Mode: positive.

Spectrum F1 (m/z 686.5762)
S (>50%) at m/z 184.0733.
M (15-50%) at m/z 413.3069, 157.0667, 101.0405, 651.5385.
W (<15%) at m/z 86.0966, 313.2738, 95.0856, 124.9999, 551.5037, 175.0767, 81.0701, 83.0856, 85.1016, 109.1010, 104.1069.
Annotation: Precursor loses H2O + NH3 to 651.5385. By mass alone: 95.0856 C7H11+, 86.0966 C5H12N+. RT 405 s.

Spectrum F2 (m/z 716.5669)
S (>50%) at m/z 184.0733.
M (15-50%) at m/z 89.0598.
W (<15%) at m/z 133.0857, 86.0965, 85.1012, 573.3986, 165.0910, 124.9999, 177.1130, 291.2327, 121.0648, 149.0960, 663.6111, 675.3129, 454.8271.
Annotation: By mass alone: 89.0598 C4H9O2+, 86.0965 C5H12N+, 85.1012 C6H13+. RT 569 s.

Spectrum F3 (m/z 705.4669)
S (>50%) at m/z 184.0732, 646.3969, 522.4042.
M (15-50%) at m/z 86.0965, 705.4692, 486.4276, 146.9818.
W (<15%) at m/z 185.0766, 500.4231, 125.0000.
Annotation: Precursor loses C3H9N to 646.3969. By mass alone: 86.0965 C5H12N+. RT 461 s.

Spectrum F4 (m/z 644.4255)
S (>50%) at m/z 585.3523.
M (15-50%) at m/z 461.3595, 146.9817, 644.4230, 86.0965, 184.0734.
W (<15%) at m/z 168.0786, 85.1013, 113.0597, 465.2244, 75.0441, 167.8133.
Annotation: Probably PC 24:0, C32H64NO8P, as [M+Na]+. (p = 0.85). RT 379 s.
Peak formulas, by exact mass: 644.4230 C32H64NNaO8P+ precursor; 585.3523 C29H55NaO8P+ (loss of C3H9N); 146.9817 C2H5NaO4P+; 86.0965 C5H12N+

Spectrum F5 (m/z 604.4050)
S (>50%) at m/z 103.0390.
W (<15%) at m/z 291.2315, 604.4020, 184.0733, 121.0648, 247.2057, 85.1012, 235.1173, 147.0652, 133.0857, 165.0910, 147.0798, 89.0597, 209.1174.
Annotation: Likely CCCCCCCCCc1ccc(OCCOCCOCCOCCOCCOCCOCCOCC(=O)O)cc1 (C31H54O10, [M+NH4]+). Likely class: Phenol ethers. (p = 0.71). RT 387 s.
Peak formulas, by exact mass: 604.4020 C31H58NO10+ precursor; 291.2315 C19H31O2+; 247.2057 C17H27O+; 235.1173 C10H19O6+; 165.0910 C10H13O2+; 147.0652 C6H11O4+; 133.0857 C6H13O3+; 121.0648 C8H9O+; 103.0390 C4H7O3+; 85.1012 C6H13+
Chance of each structure for C31H54O10 [M+NH4]+: CCCCCCCCCc1ccc(OCCOCCOCCOCCOCCOCCOCCOCC(=O)O)cc1 (71%); none of these (29%)

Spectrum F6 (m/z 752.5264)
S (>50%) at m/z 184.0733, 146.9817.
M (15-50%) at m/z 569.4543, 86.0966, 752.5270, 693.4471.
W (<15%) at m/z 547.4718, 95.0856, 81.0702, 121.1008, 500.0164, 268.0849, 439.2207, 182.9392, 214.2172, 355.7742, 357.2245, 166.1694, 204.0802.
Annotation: By mass alone: 95.0856 C7H11+, 86.0966 C5H12N+, 81.0702 C6H9+. RT 430 s.

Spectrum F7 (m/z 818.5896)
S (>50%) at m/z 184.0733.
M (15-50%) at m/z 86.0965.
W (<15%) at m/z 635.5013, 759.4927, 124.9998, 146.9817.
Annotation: A weak lead: PC 36:2;O2, C44H84NO10P, [M+H]+. (p = 0.65). RT 490 s.
Peak formulas, by exact mass: 124.9998 C2H6O4P+; 86.0965 C5H12N+

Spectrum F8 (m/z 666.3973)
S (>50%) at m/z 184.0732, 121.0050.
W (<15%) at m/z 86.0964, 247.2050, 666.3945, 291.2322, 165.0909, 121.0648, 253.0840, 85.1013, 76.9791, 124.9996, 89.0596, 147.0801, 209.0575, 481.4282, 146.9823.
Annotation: Probably PC 24:2;O3, C32H60NO11P, as [M+H]+. (p = 0.76). RT 396 s.
Peak formulas, by exact mass: 666.3945 C32H61NO11P+ precursor; 291.2322 C19H31O2+; 253.0840 C9H18O6P+; 247.2050 C17H27O+; 165.0909 C10H13O2+; 121.0648 C8H9O+; 121.0050 C3H6O3P+; 86.0964 C5H12N+

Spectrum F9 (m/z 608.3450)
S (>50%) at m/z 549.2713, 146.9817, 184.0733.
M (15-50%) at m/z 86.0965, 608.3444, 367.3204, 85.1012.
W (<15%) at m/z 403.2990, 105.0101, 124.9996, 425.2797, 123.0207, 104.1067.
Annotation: Precursor loses C3H9N to 549.2713. By mass alone: 86.0965 C5H12N+, 85.1012 C6H13+. RT 367 s.

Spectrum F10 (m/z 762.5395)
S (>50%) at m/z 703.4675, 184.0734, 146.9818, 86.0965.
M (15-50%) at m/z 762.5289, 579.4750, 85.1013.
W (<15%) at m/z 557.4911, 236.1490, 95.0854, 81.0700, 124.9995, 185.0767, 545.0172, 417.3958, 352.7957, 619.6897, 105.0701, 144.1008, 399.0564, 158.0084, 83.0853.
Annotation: Precursor loses C3H9N to 703.4675. By mass alone: 95.0854 C7H11+, 86.0965 C5H12N+, 85.1013 C6H13+. RT 527 s.

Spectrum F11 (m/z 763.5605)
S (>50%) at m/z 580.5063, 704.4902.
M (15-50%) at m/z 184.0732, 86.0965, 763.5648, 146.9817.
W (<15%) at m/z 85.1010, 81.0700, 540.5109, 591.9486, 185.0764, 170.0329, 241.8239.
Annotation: Precursor loses C3H9N to 704.4902. By mass alone: 86.0965 C5H12N+. RT 515 s.

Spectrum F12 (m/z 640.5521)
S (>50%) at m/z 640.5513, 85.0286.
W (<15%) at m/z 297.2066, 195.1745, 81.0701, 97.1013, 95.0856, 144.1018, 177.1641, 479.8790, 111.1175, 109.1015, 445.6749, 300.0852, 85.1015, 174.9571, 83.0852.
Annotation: Tentative formulas, best first: C38H74NO6+ (score 0.84, explains 87%). Under C38H74NO6+: fragments: 297.2066 C17H29O4+, 195.1745 C13H23O+, 177.1641 C13H21+, 111.1175 C8H15+, 109.1015 C8H13+, 97.1013 C7H13+, 95.0856 C7H11+, 85.0286 C4H5O2+, 81.0701 C6H9+. RT 618 s.

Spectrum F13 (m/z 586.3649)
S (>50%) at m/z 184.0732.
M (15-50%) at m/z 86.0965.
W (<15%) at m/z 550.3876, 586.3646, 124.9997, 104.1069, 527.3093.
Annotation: Precursor loses HCl to 550.3876. By mass alone: 86.0965 C5H12N+. RT 373 s.

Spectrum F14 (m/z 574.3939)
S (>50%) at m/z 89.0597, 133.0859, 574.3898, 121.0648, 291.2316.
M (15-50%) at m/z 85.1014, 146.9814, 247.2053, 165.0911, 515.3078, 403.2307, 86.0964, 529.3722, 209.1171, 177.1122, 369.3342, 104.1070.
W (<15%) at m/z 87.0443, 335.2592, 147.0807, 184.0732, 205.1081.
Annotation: Tentative formulas, best first: C30H56NO9+ (score 0.41, explains 94%). Precursor loses CH3NO to 529.3722. By mass alone: 104.1070 C5H14NO+, 89.0597 C4H9O2+, 87.0443 C4H7O2+, 86.0964 C5H12N+, 85.1014 C6H13+. RT 372 s.

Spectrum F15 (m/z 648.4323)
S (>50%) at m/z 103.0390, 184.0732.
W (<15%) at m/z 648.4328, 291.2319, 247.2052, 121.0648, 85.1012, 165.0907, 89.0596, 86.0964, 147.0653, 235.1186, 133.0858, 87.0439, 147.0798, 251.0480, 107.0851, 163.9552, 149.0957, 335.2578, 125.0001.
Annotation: By mass alone: 103.0390 C4H7O3+, 89.0596 C4H9O2+, 86.0964 C5H12N+, 85.1012 C6H13+. RT 383 s.

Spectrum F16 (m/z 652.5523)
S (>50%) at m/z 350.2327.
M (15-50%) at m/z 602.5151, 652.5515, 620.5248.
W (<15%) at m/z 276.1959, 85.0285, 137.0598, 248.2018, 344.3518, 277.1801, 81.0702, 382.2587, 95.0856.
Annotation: Likely formula C39H73NO6 ([M+H]+, ion C39H74NO6+). (p = 0.75). RT 629 s.
Peak formulas, by exact mass: 652.5515 C39H74NO6+ precursor; 620.5248 C38H70NO5+ (loss of CH4O); 602.5151 C38H68NO4+ (loss of CH6O2); 350.2327 C20H32NO4+; 276.1959 C17H26NO2+; 248.2018 C16H26NO+; 137.0598 C8H9O2+; 85.0285 C4H5O2+

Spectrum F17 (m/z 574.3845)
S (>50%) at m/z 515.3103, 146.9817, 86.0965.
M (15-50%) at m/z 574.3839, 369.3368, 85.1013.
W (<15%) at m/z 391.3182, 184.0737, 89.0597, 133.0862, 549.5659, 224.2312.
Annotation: Likely formula C28H58NO7P ([M+Na]+, ion C28H58NNaO7P+). (p = 0.85). RT 363 s.
Peak formulas, by exact mass: 574.3839 C28H58NNaO7P+ precursor; 515.3103 C25H49NaO7P+ (loss of C3H9N); 369.3368 C23H45O3+; 146.9817 C2H5NaO4P+; 86.0965 C5H12N+; 85.1013 C6H13+
Chance of each structure for C28H58NO7P [M+Na]+: CC(C)CCCCCCCCCCCCCC(C)CC(=O)OCC(O)COP(=O)([O-])OCC[N+](C)(C)C (25%); CCCCCCCCCCCCCCCCOC(C)(C)C(COP(=O)([O-])OCC[N+](C)(C)C)OC(C)=O (8%); none of these (67%)

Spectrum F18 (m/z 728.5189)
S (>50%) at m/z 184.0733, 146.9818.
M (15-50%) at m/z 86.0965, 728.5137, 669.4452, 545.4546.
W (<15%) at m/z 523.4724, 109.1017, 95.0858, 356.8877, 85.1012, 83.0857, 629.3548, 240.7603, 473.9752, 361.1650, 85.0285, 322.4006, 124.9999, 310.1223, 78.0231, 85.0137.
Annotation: Ion formula probably C38H76NNaO8P+. (p = 0.87). RT 597 s.
Peak formulas, by exact mass: 728.5137 C38H76NNaO8P+ precursor; 669.4452 C35H67NaO8P+ (loss of C3H9N); 146.9818 C2H5NaO4P+; 109.1017 C8H13+; 95.0858 C7H11+; 86.0965 C5H12N+; 85.1012 C6H13+; 85.0285 C4H5O2+; 83.0857 C6H11+

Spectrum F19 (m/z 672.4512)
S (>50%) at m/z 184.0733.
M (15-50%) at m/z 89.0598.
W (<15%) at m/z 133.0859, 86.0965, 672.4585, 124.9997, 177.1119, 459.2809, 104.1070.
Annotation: By mass alone: 89.0598 C4H9O2+, 86.0965 C5H12N+. RT 387 s.

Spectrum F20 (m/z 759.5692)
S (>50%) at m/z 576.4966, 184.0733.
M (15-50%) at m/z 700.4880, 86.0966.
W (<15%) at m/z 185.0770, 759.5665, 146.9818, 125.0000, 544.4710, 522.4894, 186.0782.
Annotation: Ion formula probably C39H81N2NaO8P+. Likely class: Sphingolipids. This scan alone may not settle the call. (p = 0.89). RT 485 s.
Peak formulas, by exact mass: 759.5665 C39H81N2NaO8P+ precursor; 700.4880 C36H72NNaO8P+ (loss of C3H9N); 146.9818 C2H5NaO4P+; 86.0966 C5H12N+

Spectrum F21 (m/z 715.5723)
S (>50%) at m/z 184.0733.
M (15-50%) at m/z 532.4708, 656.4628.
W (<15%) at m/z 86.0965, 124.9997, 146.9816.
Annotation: Probably SM 35:2;O2, C40H79N2O6P, as [M+H]+. (p = 0.81). RT 398 s.
Peak formulas, by exact mass: 532.4708 C34H62NO3+; 86.0965 C5H12N+

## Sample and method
Organism: Tunicata
Acquired on: 6545 Q-TOF LC/MS
Preparation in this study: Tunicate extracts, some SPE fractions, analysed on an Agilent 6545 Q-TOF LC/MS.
Material: tunicate
Method: Agilent 6545 Q-TOF LC/MS
Title: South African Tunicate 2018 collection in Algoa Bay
